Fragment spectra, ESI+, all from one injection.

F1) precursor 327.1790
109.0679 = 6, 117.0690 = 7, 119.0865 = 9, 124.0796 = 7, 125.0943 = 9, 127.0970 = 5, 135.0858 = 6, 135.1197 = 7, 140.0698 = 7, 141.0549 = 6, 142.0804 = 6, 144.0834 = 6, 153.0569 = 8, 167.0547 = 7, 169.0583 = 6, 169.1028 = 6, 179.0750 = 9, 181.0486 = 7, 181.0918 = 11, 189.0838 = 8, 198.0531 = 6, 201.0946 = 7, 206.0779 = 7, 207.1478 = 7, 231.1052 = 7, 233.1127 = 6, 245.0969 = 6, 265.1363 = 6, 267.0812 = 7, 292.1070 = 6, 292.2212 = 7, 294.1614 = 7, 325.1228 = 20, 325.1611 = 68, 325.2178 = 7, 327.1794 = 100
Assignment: Best ion formula, uncertain: C16H24N4NaO2+. This scan alone may not settle the call. Retention 2.7 min.

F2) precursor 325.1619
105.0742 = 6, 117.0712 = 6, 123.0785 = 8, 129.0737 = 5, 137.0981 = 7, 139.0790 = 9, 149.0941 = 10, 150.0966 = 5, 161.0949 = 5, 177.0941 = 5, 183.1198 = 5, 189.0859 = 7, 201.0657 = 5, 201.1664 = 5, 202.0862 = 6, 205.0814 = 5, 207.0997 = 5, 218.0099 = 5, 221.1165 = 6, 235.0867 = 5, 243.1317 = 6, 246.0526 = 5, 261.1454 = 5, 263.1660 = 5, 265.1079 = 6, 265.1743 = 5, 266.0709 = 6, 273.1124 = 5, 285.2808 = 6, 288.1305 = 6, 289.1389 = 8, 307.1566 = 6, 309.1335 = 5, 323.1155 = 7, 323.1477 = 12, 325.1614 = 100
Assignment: Best ion formula, uncertain: C15H26NaO6+. Retention 2.7 min.

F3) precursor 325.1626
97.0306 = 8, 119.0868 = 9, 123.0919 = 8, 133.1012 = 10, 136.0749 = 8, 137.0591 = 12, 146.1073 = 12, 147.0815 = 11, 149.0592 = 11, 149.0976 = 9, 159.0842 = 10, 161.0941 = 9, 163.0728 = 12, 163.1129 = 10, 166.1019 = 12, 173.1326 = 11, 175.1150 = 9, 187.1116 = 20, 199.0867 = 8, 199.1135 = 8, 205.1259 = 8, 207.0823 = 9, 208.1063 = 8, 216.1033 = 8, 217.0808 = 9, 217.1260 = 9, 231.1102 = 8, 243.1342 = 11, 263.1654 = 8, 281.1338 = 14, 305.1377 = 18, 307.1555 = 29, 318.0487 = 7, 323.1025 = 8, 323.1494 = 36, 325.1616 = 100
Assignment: Best ion formula, uncertain: C15H26NaO6+. This scan alone may not settle the call. Retention 2.8 min.

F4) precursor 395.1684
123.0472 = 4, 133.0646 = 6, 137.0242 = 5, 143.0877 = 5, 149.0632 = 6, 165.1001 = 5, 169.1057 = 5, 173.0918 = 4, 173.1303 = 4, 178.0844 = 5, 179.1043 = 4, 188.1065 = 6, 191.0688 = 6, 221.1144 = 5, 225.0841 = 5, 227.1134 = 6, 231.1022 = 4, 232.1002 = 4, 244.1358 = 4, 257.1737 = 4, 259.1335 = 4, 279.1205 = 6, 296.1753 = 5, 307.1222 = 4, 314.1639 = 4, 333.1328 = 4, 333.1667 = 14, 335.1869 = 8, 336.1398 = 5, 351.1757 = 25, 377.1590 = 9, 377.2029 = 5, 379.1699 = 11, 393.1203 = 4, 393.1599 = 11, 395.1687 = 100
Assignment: Best ion formula, uncertain: C20H27O8+. This scan alone may not settle the call. Retention 2.9 min.

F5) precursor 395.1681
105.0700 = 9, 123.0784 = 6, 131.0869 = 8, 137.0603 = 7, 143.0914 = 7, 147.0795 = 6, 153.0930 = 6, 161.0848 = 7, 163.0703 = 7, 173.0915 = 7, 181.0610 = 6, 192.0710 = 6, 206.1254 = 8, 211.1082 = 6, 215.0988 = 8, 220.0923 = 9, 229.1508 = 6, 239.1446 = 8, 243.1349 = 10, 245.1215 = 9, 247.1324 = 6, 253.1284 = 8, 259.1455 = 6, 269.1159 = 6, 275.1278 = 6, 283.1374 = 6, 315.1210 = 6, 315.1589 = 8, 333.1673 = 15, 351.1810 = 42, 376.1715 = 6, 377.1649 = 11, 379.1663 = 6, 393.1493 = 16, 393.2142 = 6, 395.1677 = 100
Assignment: Best ion formula, uncertain: C20H27O8+. This scan alone may not settle the call. Retention 2.9 min.

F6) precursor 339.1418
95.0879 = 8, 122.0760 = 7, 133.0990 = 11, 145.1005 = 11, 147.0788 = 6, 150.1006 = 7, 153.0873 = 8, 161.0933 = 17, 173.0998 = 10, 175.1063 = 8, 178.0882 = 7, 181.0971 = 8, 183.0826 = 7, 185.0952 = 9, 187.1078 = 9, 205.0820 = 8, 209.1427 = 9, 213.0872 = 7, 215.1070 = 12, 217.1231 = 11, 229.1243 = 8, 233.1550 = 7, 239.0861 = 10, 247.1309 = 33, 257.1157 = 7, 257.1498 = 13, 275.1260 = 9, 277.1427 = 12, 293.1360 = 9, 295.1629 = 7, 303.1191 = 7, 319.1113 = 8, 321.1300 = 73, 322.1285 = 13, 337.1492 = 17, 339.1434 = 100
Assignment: Neutral losses: CH2O2 to 293.1360, CH2O2 + H2O to 275.1260. Small ions: 145.1005 C11H13+. Ranked ion formulas (unconfirmed): C15H24NaO7+ (60% of fragment height). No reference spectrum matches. Retention 3.0 min.

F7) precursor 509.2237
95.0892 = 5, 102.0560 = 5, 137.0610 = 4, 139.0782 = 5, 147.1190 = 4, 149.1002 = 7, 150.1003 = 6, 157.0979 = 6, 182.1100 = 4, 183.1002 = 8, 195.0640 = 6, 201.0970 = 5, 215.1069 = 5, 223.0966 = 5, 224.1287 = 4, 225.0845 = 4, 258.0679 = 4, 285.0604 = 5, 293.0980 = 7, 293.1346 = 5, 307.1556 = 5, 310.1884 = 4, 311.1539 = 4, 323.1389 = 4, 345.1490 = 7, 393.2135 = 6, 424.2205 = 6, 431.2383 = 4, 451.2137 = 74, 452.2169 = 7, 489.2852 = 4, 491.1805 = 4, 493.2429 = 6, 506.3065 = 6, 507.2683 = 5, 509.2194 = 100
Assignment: No formula scored well. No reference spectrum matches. Retention 3.0 min.

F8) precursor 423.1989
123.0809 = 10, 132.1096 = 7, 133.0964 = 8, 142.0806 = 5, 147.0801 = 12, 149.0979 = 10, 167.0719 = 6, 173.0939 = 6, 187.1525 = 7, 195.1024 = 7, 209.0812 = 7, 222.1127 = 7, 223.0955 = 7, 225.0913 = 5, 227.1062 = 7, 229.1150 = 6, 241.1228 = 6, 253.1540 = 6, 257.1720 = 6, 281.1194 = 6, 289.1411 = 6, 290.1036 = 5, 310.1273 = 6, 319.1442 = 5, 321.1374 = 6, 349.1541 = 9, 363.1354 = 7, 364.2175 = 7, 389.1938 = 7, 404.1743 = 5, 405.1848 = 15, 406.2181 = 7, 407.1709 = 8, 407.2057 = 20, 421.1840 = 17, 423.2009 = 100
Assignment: Best ion formula, uncertain: C20H32NaO8+. This scan alone may not settle the call. Retention 3.1 min.

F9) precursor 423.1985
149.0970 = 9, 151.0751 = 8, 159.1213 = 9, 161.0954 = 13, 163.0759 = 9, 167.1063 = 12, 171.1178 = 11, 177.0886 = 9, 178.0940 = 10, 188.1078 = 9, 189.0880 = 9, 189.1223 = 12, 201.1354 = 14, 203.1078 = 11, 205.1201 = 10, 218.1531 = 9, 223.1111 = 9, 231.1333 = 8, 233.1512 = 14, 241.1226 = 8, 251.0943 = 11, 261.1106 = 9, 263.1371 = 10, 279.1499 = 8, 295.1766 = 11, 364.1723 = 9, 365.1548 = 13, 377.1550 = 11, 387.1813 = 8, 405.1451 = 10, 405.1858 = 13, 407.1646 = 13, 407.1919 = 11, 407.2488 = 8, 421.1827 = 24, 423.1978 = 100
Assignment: Best ion formula, uncertain: C20H32NaO8+. This scan alone may not settle the call. Retention 3.1 min.

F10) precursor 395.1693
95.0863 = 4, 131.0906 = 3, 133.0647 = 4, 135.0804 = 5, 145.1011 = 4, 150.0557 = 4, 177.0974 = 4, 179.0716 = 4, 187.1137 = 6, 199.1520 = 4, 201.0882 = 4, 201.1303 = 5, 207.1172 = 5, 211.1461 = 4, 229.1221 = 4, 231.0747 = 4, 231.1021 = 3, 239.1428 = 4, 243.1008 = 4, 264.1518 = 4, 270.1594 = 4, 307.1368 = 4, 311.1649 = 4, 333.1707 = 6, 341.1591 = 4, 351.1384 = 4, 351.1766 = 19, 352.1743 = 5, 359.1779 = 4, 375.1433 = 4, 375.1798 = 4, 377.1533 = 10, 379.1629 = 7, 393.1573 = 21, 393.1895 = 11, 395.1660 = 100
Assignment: Small ions: 145.1011 C11H13+, 135.0804 C9H11O+. No formula scored well. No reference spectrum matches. Retention 3.2 min.

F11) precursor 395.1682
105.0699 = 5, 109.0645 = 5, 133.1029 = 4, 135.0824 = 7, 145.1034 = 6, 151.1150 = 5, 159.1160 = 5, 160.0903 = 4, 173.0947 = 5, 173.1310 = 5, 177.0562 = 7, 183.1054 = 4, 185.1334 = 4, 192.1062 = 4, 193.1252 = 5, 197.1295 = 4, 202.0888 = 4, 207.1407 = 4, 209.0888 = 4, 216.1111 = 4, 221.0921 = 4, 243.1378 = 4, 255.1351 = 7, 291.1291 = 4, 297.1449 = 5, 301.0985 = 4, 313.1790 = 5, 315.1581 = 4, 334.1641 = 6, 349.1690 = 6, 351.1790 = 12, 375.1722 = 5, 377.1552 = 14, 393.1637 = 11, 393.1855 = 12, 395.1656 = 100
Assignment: Best ion formula, uncertain: C18H28NaO8+. This scan alone may not settle the call. Retention 3.3 min.

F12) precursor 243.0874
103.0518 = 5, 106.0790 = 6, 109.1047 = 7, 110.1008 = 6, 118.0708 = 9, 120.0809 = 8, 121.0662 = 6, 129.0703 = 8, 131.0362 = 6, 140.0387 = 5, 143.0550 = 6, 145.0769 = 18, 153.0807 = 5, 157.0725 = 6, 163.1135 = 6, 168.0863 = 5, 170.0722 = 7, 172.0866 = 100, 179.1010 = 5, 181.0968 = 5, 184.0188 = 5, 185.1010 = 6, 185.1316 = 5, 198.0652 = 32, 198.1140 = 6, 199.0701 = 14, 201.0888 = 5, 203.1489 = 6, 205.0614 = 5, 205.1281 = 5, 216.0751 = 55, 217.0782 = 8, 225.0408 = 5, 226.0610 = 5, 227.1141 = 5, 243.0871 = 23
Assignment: [M+H]+ of C12H10N4O2; best candidate, uncertain: lumichrome, Cc1cc2nc3[nH]c(=O)[nH]c(=O)c3nc2cc1C. Class: Pteridines and derivatives. Retention 3.4 min.
Peaks: 129.0703 C10H9+; 145.0769 C9H9N2+ (loss of C3H2N2O2); 172.0866 C10H10N3+ (loss of C2HNO2); 198.0652 C11H8N3O+ (loss of CH3NO); 226.0610 C12H8N3O2+ (loss of NH3); 243.0871 C12H11N4O2+ precursor
Chance of each structure for C12H10N4O2 [M+H]+: 0.59 lumichrome, Cc1cc2nc3[nH]c(=O)[nH]c(=O)c3nc2cc1C; 0.03 9,10-dimethylbenzo[g]pteridine-2,4-dione, Cc1cccc2nc3c(=O)[nH]c(=O)nc-3n(C)c12; 0.38 other

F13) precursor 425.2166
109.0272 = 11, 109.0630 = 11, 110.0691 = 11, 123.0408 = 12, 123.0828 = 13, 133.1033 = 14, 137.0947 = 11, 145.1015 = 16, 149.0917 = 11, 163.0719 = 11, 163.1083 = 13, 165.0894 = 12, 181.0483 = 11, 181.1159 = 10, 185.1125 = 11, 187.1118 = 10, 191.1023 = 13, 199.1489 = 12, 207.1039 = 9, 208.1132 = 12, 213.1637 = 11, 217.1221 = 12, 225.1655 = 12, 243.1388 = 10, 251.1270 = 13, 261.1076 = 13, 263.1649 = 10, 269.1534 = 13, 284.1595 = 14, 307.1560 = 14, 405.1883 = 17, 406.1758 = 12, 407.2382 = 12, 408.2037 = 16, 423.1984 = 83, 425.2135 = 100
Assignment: Neutral losses: C6H10O5 to 263.1649. Small ions: 149.0917 C5H13N2O3+, 145.1015 C11H13+. No formula scored well. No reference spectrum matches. Retention 3.4 min.

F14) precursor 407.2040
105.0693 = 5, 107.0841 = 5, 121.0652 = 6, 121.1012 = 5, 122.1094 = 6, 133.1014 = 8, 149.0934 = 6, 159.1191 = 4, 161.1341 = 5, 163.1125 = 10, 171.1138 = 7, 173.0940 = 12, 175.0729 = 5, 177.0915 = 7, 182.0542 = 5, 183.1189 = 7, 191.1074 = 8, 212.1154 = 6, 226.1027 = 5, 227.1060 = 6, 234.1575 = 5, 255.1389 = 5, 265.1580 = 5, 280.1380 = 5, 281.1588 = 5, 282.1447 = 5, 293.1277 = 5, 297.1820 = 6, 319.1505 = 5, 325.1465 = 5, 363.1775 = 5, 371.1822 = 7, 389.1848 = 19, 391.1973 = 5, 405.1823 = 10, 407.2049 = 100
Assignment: Best ion formula, uncertain: C20H32NaO7+. This scan alone may not settle the call. Retention 3.4 min.
Peaks: 105.0693 C8H9+; 121.0652 C8H9O+; 121.1012 C9H13+; 133.1014 C10H13+; 149.0934 C8H14NaO+; 163.1125 C11H15O+; 173.0940 C10H14NaO+; 175.0729 C9H12NaO2+; 177.0915 C11H13O2+; 191.1074 C12H15O2+; 255.1389 C17H19O2+; 265.1580 C19H21O+; 281.1588 C12H25O7+; 297.1820 C18H26NaO2+; 319.1505 C16H24NaO5+ (loss of C4H8O2); 363.1775 C18H28NaO6+ (loss of C2H4O); 407.2049 C20H32NaO7+ precursor

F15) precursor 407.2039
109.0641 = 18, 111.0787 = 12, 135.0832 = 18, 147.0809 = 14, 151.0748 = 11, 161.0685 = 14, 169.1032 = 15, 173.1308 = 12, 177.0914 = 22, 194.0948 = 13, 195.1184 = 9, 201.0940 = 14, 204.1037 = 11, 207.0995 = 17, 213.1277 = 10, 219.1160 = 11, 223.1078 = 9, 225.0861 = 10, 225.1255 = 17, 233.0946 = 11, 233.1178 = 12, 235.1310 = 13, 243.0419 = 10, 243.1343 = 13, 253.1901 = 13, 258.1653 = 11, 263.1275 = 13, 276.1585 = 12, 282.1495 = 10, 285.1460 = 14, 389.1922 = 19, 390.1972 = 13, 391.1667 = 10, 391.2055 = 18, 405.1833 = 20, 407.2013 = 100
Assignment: Best ion formula, uncertain: C20H32NaO7+. Retention 3.5 min.

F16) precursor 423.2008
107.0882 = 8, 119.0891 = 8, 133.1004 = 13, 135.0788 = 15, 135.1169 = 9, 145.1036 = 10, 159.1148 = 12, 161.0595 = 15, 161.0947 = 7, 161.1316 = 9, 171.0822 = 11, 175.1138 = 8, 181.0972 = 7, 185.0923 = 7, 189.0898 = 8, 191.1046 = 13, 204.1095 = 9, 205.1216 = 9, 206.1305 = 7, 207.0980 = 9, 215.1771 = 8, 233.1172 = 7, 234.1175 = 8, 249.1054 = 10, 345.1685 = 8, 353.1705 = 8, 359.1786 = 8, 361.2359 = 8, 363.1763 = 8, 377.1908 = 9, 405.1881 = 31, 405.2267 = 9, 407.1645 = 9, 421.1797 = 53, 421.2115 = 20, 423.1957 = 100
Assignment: Small ions: 161.1316 C12H17+, 135.1169 C10H15+, 133.1004 C10H13+. No formula scored well. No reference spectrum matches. Retention 3.6 min.

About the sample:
Source: Atta texana
Acquired on: maXis
Material: ant trash material
Extract: dichloromethane-methanol (2:1)
Method: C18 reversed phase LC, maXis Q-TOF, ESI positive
Setting: trash location TM
Data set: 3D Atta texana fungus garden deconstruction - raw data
Keywords: Atta texana, Fungus-growing Atta texana
Repository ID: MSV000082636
